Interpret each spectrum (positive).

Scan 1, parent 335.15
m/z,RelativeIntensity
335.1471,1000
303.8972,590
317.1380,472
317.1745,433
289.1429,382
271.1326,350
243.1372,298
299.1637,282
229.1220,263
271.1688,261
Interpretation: No confident formula. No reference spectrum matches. Retention time: 370 s.

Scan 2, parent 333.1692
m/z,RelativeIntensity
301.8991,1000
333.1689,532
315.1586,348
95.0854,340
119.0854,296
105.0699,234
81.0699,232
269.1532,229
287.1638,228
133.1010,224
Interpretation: Low-mass fragments fit 119.0854 C9H11+, 105.0699 C8H9+, 95.0854 C7H11+, 81.0699 C6H9+. No confident formula. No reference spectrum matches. Retention time: 371 s.

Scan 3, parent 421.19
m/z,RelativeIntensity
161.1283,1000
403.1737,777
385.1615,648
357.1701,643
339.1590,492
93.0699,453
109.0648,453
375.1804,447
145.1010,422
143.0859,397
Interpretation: Low-mass fragments fit 161.1283 C7H17N2O2+, 143.0859 C11H11+, 109.0648 C7H9O+, 93.0699 C7H9+. No confident formula. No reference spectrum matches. Retention time: 376 s.

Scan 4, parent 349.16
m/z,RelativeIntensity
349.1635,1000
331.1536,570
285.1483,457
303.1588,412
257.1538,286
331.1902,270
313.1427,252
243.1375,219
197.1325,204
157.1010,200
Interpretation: Probably not a sample metabolite as such: calcium adduct ion, CaC14H31NO4S+. Estimated probability 0.56. Retention time: 376 s.

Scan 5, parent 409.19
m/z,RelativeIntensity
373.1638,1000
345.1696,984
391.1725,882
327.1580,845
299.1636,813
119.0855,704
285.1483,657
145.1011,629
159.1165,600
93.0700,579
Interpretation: Probably not a sample metabolite as such: calcium adduct ion, CaC17H36NO5Cl+. Estimated probability 0.52. Retention time: 378 s.

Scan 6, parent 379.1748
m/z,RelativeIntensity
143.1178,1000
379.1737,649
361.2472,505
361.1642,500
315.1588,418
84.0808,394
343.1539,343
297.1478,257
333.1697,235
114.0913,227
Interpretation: Low-mass fragments fit 143.1178 C7H15N2O+, 114.0913 C6H12NO+, 84.0808 C5H10N+. No confident formula. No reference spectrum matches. Retention time: 376 s.

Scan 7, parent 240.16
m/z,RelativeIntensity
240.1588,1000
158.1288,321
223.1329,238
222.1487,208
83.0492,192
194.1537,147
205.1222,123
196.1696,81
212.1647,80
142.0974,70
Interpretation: Low-mass fragments fit 83.0492 C5H7O+. No confident formula. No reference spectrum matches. Retention time: 372 s.

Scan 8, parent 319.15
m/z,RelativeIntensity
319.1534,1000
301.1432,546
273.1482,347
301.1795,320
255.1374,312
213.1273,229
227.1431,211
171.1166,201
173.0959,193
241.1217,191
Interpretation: No confident formula. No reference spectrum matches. Retention time: 372 s.
